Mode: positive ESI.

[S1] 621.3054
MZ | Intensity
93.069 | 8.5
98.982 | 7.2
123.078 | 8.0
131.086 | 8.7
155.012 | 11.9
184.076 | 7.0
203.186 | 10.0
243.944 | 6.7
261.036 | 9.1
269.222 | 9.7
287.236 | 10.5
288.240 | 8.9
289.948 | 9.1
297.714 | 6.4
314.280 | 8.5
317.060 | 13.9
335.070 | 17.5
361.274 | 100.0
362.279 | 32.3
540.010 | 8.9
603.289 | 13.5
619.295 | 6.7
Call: Probably LPI 20:4, C29H49O12P, as [M+H]+. Estimated probability 0.74. tR 471 s.
Annotated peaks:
  93.069 = C7H9+
  131.086 = C10H11+
  261.036 = C6H14O9P+
  287.236 = C20H31O+
  361.274 = C23H37O3+
  603.289 = C29H48O11P+

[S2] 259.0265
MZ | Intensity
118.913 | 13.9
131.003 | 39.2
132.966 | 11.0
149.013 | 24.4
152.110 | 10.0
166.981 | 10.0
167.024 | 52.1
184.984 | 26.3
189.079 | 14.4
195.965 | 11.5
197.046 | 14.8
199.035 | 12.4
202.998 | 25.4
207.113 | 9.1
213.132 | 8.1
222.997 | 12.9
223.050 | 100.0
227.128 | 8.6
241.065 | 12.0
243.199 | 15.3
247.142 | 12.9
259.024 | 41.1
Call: Likely iron adduct ion: FeC9H15O5+. This scan alone may not settle the call. Estimated probability 0.74. tR 505 s.

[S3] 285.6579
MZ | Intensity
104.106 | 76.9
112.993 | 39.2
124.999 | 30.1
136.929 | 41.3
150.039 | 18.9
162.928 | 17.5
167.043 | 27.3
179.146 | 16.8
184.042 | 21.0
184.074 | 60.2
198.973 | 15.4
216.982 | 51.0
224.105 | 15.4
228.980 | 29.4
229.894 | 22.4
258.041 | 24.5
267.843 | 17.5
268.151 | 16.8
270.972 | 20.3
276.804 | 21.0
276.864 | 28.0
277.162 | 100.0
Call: No formula scored well. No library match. tR 494 s.

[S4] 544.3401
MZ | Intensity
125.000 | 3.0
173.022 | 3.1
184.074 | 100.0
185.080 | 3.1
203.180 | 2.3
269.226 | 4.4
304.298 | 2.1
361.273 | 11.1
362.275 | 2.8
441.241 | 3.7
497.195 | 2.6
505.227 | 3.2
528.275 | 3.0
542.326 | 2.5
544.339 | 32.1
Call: Ion C28H51NO7P+, likely [M+H]+ of C28H50NO7P; structure open. Estimated probability 0.91. tR 477 s.
Annotated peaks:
  184.074 = C5H15NO4P+
  269.226 = C20H29+
  361.273 = C23H37O3+
  544.339 = C28H51NO7P+ (precursor)

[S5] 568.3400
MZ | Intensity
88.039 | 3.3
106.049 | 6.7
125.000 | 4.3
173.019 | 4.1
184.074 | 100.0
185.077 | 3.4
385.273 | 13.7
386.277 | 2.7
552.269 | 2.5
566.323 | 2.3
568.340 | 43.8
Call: Ion C30H51NO7P+, likely [M+H]+ of C30H50NO7P; structure open. Estimated probability 0.87. tR 476 s.
Annotated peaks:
  106.049 = C3H8NO3+
  125.000 = C2H6O4P+
  184.074 = C12H10NO+
  568.340 = C30H51NO7P+ (precursor)

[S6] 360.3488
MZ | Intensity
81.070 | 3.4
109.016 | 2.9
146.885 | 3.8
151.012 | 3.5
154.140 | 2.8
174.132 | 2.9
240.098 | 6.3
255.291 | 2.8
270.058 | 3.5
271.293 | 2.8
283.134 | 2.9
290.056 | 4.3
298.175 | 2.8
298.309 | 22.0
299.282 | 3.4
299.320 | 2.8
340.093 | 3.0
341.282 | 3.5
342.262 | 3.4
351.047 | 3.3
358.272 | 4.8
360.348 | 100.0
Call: Best ion formula, uncertain: C21H46NO3+. tR 476 s.

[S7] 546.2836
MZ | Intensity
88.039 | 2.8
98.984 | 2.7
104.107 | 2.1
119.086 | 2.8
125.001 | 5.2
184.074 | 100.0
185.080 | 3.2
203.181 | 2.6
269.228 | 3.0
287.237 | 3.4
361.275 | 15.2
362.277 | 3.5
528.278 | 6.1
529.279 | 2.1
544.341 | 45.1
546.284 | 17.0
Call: Probably LPS 20:4, C26H44NO9P, as [M+H]+. Estimated probability 0.89. tR 473 s.
Annotated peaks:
  125.001 = C2H6O4P+
  184.074 = C5H15NO4P+
  361.275 = C23H37O3+
  546.284 = C26H45NO9P+ (precursor)

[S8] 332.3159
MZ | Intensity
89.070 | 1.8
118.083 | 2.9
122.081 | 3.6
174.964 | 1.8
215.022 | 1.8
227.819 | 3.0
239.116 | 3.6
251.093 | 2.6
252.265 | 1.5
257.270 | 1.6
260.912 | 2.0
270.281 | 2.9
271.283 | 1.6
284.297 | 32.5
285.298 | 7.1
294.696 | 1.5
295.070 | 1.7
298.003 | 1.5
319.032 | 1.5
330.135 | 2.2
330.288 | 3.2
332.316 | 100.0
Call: Best ion formula, uncertain: C19H42NO3+. tR 478 s.

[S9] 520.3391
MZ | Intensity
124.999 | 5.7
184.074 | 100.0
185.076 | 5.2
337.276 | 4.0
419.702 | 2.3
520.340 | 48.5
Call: Probably LPC 18:2, C26H50NO7P, as [M+H]+. Estimated probability 0.84. tR 471 s.
Annotated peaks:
  124.999 = C2H6O4P+
  520.340 = C26H51NO7P+ (precursor)

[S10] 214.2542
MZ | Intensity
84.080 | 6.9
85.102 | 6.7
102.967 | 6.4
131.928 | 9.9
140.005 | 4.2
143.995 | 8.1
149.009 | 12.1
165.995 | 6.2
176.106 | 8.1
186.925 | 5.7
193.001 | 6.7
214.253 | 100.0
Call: Best ion formula, uncertain: C14H32N+. This scan alone may not settle the call. tR 453 s.

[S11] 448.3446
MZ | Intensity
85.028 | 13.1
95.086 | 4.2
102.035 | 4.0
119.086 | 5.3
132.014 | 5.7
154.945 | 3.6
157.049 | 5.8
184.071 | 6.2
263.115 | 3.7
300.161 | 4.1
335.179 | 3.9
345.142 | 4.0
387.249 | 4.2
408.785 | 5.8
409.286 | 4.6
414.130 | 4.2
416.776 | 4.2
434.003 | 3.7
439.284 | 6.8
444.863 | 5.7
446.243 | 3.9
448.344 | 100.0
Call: Fragments with one fitting formula: 119.086 C9H11+, 95.086 C7H11+, 85.028 C4H5O2+. No formula scored well. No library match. tR 506 s.

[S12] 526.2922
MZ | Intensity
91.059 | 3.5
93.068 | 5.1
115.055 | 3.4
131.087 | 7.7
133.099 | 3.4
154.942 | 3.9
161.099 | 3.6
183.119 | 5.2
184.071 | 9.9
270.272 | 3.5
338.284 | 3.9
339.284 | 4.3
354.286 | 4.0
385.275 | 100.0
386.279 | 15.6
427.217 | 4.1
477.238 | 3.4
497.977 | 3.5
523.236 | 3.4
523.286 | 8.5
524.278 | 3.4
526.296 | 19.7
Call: Ion formula C27H45NO7P+; adduct and structure open. This scan alone may not settle the call. Estimated probability 0.95. tR 474 s.
Annotated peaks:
  385.275 = C25H37O3+
  526.296 = C27H45NO7P+ (precursor)

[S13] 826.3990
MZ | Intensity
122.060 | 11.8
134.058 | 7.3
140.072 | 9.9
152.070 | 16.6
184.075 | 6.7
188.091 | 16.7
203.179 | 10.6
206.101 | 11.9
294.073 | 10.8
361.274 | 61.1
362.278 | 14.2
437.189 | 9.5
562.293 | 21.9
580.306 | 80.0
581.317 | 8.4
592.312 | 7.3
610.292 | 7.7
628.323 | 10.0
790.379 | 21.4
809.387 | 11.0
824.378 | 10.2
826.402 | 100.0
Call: Neutral losses: 2 H2O to 790.379. No formula scored well. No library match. tR 453 s.

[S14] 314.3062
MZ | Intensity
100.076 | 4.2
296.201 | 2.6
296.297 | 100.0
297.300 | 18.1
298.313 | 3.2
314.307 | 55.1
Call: Ion formula C19H40NO2+; adduct and structure open. This scan alone may not settle the call. tR 482 s.

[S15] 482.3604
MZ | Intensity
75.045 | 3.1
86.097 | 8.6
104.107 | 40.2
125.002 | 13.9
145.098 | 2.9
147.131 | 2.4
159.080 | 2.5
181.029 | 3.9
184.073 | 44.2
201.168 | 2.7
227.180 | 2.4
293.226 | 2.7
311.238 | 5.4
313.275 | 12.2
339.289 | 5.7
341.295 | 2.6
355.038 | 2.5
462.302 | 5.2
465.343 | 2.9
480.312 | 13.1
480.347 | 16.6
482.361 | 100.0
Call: Probably LPC O-16:0, C24H52NO6P, as [M+H]+. This scan alone may not settle the call. Estimated probability 0.70. tR 510 s.
Annotated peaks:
  75.045 = C3H7O2+
  86.097 = C5H12N+
  104.107 = C5H14NO+
  159.080 = C11H11O+
  184.073 = C5H15NO4P+
  227.180 = C17H23+
  293.226 = C15H34O3P+
  313.275 = C19H37O3+
  339.289 = C21H39O3+
  482.361 = C24H53NO6P+ (precursor)

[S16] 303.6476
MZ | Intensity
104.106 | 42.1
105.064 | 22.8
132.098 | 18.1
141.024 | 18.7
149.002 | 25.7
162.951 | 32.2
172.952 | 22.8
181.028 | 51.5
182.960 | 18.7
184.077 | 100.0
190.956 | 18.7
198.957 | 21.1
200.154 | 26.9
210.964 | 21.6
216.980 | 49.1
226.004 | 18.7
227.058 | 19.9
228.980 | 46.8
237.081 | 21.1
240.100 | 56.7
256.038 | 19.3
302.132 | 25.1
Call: No formula scored well. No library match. tR 482 s.

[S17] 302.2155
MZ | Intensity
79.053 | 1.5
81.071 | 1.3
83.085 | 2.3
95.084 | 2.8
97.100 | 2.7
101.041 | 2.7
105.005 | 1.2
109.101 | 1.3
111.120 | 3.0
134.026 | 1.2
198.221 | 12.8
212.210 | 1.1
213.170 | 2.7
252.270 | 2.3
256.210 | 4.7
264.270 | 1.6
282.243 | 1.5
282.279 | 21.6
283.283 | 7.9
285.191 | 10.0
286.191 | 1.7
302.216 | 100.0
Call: Best ion formula, uncertain: C16H32NO2S+. tR 466 s.

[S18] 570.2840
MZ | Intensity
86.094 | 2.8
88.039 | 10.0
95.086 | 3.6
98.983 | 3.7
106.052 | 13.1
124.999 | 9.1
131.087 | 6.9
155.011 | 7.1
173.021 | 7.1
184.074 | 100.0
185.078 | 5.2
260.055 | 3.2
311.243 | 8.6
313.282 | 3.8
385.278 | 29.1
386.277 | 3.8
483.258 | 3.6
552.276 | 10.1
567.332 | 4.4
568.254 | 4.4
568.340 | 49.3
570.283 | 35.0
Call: Ion formula C28H45NO9P+; adduct and structure open. This scan alone may not settle the call. tR 473 s.

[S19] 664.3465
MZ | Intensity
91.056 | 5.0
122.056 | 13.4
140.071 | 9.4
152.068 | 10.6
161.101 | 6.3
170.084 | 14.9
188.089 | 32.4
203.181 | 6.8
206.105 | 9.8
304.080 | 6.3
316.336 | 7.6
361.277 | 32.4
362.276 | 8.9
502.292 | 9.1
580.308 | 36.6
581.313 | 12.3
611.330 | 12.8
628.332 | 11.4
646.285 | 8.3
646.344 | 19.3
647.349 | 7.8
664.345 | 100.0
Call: Best ion formula, uncertain: C31H55NO12P+. This scan alone may not settle the call. tR 470 s.

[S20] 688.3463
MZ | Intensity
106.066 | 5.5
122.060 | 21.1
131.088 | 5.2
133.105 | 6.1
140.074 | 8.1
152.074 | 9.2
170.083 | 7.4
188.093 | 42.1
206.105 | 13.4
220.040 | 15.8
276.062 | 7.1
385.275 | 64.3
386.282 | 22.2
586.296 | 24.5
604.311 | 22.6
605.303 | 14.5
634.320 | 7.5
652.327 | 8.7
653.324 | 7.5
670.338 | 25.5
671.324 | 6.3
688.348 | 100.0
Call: [M+H]+ of C33H54NO12P; a weak lead is CCC=CCC=CCC=CCC=CCC=CCC=CCCC(=O)OC(CO)COP(=O)(O)OCCNCC1(O)OCC(O)C(O)C1O or something close to it. Estimated probability 0.51. tR 470 s.
Structure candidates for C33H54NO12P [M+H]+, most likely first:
  CCC=CCC=CCC=CCC=CCC=CCC=CCCC(=O)OC(CO)COP(=O)(O)OCCNCC1(O)OCC(O)C(O)C1O, p=0.37
  CCC=CCC=CCC=CCC=CCC=CCC=CCCC(=O)OCC(O)COP(=O)(O)OCCNCC1(O)OCC(O)C(O)C1O, p=0.33
  other, p=0.30
Annotated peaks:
  106.066 = C7H8N+
  122.060 = C7H8NO+
  276.062 = C10H15NO6P+
  385.275 = C25H37O3+
  652.327 = C33H51NO10P+
  670.338 = C33H53NO11P+
  688.348 = C33H55NO12P+ (precursor)

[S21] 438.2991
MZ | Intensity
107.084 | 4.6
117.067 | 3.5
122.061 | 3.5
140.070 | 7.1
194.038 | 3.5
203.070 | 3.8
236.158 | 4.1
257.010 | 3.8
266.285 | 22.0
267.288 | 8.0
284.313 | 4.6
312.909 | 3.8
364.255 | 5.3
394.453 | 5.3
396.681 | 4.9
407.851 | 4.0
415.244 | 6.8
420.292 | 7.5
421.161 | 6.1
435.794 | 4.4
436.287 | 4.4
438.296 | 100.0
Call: Best ion formula, uncertain: C21H45NO6P+. tR 505 s.

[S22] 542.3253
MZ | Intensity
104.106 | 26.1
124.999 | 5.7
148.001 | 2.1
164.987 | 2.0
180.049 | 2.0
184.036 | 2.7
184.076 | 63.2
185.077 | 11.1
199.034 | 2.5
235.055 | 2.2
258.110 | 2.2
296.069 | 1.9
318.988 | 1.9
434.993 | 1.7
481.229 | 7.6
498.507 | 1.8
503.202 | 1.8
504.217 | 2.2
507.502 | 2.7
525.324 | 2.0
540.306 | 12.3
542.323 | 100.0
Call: Probably LPC 20:5, C28H48NO7P, as [M+H]+. Estimated probability 0.77. tR 460 s.
Annotated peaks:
  104.106 = C5H14NO+
  124.999 = C2H6O4P+
  184.036 = C4H11NO5P+
  184.076 = C12H10NO+
  542.323 = C28H49NO7P+ (precursor)

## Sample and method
Sample origin: Mus musculus
Acquired on: maXis
Material: fetal liver
Treatment: poly I:C, no Streptococcus
Title: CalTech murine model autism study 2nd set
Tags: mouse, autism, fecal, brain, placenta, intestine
